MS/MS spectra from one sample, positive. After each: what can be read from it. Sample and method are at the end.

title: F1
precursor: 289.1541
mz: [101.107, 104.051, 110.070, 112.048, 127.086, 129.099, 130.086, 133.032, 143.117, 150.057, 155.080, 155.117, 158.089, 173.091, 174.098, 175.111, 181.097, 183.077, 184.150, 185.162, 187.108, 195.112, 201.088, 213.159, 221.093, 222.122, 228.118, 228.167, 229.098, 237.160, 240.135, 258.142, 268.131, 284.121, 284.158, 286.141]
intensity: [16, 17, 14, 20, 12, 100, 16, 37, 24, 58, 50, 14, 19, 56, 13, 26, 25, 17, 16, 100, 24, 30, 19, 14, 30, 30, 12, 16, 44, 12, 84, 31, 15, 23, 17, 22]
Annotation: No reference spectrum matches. No formula scored well. Low-mass fragments fit 101.107 C5H13N2+. It comes off at 131 s.

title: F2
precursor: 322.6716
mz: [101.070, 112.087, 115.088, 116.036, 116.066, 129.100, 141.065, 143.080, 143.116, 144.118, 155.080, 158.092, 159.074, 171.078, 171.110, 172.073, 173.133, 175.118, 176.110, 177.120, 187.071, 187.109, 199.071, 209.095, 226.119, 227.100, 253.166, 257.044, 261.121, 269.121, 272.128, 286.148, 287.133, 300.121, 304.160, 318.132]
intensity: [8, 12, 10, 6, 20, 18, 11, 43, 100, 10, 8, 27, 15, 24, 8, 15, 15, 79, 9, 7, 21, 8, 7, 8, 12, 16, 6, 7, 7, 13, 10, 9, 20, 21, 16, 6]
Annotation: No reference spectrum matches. No formula scored well. Low-mass fragments fit 101.070 C4H9N2O+. It comes off at 131 s.

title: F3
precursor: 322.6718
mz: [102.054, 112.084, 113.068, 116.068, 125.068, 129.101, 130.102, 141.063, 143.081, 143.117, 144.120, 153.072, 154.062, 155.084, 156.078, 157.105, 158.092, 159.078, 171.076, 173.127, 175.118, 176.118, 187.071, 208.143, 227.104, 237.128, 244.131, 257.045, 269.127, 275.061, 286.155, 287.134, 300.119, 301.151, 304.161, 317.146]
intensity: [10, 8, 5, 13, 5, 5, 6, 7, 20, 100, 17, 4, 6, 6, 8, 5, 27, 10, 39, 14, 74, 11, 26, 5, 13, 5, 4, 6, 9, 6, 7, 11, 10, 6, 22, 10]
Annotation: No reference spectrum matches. No formula scored well. Low-mass fragments fit 102.054 C4H8NO2+. It comes off at 132 s.

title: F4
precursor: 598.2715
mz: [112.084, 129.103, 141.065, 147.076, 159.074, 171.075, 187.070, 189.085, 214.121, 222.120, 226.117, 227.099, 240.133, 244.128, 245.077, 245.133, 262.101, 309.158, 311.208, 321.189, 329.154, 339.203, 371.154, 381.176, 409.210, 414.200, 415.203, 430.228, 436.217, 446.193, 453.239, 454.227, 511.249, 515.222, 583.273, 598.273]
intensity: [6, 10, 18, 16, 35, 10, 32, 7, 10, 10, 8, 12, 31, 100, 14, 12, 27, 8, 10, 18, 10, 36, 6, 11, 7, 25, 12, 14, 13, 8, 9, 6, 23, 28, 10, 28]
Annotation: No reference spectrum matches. No formula scored well. Precursor loses C6H10O5 to 436.217. Low-mass fragments fit 171.075 C7H11N2O3+, 141.065 C6H9N2O2+, 129.103 C6H13N2O+. It comes off at 135 s.

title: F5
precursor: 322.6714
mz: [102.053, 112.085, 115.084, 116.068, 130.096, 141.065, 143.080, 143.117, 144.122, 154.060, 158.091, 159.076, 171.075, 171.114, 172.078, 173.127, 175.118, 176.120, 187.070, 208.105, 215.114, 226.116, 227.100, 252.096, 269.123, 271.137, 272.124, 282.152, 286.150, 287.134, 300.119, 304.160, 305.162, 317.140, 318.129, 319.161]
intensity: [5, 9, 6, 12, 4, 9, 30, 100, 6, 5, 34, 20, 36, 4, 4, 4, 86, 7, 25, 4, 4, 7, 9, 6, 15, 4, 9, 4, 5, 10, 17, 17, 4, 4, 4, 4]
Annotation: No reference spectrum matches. No formula scored well. It comes off at 138 s.

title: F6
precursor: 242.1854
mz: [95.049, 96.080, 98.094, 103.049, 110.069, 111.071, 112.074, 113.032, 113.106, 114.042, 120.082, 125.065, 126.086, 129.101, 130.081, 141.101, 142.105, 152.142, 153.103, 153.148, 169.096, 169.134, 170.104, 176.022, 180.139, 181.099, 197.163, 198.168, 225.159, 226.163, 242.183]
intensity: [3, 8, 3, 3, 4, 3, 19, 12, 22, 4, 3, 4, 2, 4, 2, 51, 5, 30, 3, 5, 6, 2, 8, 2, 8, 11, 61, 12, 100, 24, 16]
label: [null, "C6H10N+ (loss of C6H14N2O2)", null, null, null, null, null, null, "C6H13N2+ (loss of C6H11NO2)", null, null, null, null, null, null, null, null, "C10H18N+ (loss of C2H6N2O2)", null, null, "C8H13N2O2+ (loss of C4H11N)", null, null, null, "C11H18NO+ (loss of CH6N2O)", null, "C11H21N2O+ (loss of CH3NO)", null, "C12H21N2O2+ (loss of NH3)", null, null]
Annotation: Likely formula C12H23N3O2 ([M+H]+, ion C12H24N3O2+). Confidence 0.85. It comes off at 143 s.
Candidates for C12H23N3O2 [M+H]+, with the chance of each: 3-(4-aminobutyl)-6-(2-methylpropyl)piperazine-2,5-dione, CC(C)CC1NC(=O)C(CCCCN)NC1=O, p=25%; 3-(4-aminobutyl)-6-[(2S)-butan-2-yl]piperazine-2,5-dione, CCC(C)C1NC(=O)C(CCCCN)NC1=O (in silico), p=6%; other, p=69%

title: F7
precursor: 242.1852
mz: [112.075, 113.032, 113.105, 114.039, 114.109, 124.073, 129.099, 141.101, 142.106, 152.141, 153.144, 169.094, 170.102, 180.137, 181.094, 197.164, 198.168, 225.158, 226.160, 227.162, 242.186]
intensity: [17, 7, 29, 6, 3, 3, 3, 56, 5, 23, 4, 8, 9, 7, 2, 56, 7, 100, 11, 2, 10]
label: ["C6H10NO+ (loss of C6H14N2O)", null, null, null, null, null, null, null, null, null, null, null, null, "C11H18NO+ (loss of CH6N2O)", null, "C11H21N2O+ (loss of CH3NO)", null, "C12H21N2O2+ (loss of NH3)", null, null, "C12H24N3O2+ (precursor)"]
Annotation: Ion formula probably C12H24N3O2+. A better scan would help confirm this. Confidence 0.86. It comes off at 151 s.
Candidates for C12H23N3O2 [M+H]+, with the chance of each: 3-(4-aminobutyl)-6-(2-methylpropyl)piperazine-2,5-dione, CC(C)CC1NC(=O)C(CCCCN)NC1=O, p=33%; 3-(4-aminobutyl)-6-[(2S)-butan-2-yl]piperazine-2,5-dione, CCC(C)C1NC(=O)C(CCCCN)NC1=O (in silico), p=8%; other, p=59%

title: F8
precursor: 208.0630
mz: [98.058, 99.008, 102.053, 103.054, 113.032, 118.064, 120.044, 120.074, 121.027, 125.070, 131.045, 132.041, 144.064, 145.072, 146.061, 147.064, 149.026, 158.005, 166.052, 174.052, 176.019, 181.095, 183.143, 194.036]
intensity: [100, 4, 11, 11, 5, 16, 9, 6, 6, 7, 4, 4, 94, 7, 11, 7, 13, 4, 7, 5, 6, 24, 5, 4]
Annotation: Likely formula C7H13NO4S ([M+H]+, ion C7H14NO4S+). It comes off at 155 s.

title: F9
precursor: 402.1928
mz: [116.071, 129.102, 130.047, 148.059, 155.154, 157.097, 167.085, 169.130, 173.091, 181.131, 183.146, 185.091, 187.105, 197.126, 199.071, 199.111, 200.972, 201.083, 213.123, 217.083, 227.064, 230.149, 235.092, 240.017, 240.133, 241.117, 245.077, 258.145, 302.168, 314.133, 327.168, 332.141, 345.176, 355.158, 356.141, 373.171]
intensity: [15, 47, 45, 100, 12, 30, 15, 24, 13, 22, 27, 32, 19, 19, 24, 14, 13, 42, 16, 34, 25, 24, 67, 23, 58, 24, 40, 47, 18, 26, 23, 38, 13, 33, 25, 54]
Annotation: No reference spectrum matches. No formula scored well. Low-mass fragments fit 173.091 C7H13N2O3+, 155.154 C9H19N2+, 129.102 C6H13N2O+, 116.071 C5H10NO2+. It comes off at 157 s.

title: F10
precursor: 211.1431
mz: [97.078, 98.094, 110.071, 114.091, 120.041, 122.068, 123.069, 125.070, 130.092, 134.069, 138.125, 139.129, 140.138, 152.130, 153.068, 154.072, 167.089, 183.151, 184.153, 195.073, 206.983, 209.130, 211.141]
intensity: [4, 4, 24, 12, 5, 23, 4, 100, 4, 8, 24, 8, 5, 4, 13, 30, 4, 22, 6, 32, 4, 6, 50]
label: [null, null, null, "C6H12NO+ (loss of C5H7NO)", null, null, null, "C6H9N2O+ (loss of C5H10O)", null, null, null, null, null, null, null, "C7H10N2O2+•", null, null, null, null, null, null, null]
Annotation: [M+H]+ of C11H18N2O2; a weak lead is Cyclo(proline-leucine), CC(C)CC1NC(=O)C2CCCN2C1=O or something close to it. Class: Carboxylic acids and derivatives. A better scan would help confirm this. Confidence 0.67. It comes off at 165 s.
Candidates for C11H18N2O2 [M+H]+, with the chance of each: Cyclo(proline-leucine), CC(C)CC1NC(=O)C2CCCN2C1=O, p=67%; other, p=33%

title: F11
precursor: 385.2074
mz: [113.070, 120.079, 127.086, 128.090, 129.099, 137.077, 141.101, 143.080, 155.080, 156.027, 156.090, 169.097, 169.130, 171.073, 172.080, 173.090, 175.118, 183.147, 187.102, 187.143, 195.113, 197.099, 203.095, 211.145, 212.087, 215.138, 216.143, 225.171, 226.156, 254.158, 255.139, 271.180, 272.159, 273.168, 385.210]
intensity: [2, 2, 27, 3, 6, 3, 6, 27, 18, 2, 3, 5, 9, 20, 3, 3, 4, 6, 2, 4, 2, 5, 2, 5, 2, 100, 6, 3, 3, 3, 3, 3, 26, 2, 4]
label: [null, null, "C6H11N2O+", null, null, null, "C7H13N2O+", null, "C7H11N2O2+", null, null, "C8H13N2O2+", null, null, null, null, "C6H15N4O2+", null, null, null, null, null, null, null, null, "C10H19N2O3+ (loss of C7H10N2O3)", null, null, null, null, null, null, "C12H22N3O4+ (loss of C5H7NO2)", null, "C17H29N4O6+ (precursor)"]
Annotation: Ion formula probably C17H29N4O6+. Confidence 0.56. It comes off at 168 s.

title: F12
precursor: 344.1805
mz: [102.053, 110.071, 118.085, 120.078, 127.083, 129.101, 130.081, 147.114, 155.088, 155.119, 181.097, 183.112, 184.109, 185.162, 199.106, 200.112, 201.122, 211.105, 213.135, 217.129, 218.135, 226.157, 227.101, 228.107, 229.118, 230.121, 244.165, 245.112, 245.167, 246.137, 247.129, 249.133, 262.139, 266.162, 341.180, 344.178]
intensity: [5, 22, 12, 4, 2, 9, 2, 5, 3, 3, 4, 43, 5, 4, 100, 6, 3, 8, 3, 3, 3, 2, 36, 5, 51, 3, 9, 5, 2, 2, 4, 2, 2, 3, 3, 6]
label: [null, "C5H8N3+", "C5H12NO2+", null, null, null, null, null, null, null, null, "C9H15N2O2+ (loss of C6H11NO4)", null, null, "C9H15N2O3+ (loss of C6H11NO3)", null, null, null, null, null, null, null, "C10H15N2O4+ (loss of C5H11NO2)", null, "C10H17N2O4+ (loss of C5H9NO2)", null, "C11H22N3O3+ (loss of C4H4O3)", "C10H17N2O5+ (loss of C5H9NO)", null, null, "C10H19N2O5+ (loss of C5H7NO)", null, null, null, null, "C15H26N3O6+ (precursor)"]
Annotation: [M+H]+ of C15H25N3O6; a weak lead is Pro-Glu-Val, CC(C)C(NC(=O)C(CCC(=O)O)NC(=O)C1CCCN1)C(=O)O or something close to it. Class: Carboxylic acids and derivatives. Confidence 0.60. It comes off at 170 s.
Candidates for C15H25N3O6 [M+H]+, with the chance of each: Pro-Glu-Val, CC(C)C(NC(=O)C(CCC(=O)O)NC(=O)C1CCCN1)C(=O)O, p=60%; other, p=40%

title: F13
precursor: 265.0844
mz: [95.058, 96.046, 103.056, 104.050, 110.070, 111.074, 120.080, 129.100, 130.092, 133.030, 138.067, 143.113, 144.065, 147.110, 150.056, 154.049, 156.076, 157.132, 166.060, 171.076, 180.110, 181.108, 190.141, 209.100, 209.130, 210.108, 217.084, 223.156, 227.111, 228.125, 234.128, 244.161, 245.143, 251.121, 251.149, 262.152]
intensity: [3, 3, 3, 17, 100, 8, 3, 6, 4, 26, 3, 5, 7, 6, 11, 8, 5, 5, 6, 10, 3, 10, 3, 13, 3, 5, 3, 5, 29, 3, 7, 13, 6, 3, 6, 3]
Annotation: The ion is C9H17N2O5S+. A better scan would help confirm this. Some main peaks are unassigned, so the spectrum may be mixed. It comes off at 170 s.

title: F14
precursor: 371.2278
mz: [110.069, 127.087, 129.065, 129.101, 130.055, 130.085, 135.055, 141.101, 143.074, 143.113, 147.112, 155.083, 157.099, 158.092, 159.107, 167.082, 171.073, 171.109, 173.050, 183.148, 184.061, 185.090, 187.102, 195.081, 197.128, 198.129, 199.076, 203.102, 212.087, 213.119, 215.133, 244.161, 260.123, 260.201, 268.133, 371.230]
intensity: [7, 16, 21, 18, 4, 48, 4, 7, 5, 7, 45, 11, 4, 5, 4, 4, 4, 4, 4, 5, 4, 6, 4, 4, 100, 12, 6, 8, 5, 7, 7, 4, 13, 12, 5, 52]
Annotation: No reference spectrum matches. No formula scored well. Low-mass fragments fit 147.112 C6H15N2O2+, 129.065 C5H9N2O2+. It comes off at 171 s.

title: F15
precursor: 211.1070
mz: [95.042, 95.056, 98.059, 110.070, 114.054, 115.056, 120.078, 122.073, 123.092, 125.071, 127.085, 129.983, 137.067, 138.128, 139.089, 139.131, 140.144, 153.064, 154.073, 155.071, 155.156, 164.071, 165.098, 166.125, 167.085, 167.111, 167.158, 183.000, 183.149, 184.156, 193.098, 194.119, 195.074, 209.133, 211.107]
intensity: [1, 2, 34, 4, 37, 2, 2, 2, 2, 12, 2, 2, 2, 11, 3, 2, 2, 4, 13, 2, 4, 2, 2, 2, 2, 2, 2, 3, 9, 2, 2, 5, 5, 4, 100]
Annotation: Ion formula probably C10H15N2O3+. A better scan would help confirm this. It comes off at 172 s.

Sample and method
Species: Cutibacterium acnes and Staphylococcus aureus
Instrument: maXis
Method: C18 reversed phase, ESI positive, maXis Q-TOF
Strain: KPA171202 and JE2
Material: culture supernatant XAD16 extract
Medium: BHI liquid medium
Setting: anaerobic culture
Treatment: coculture
Data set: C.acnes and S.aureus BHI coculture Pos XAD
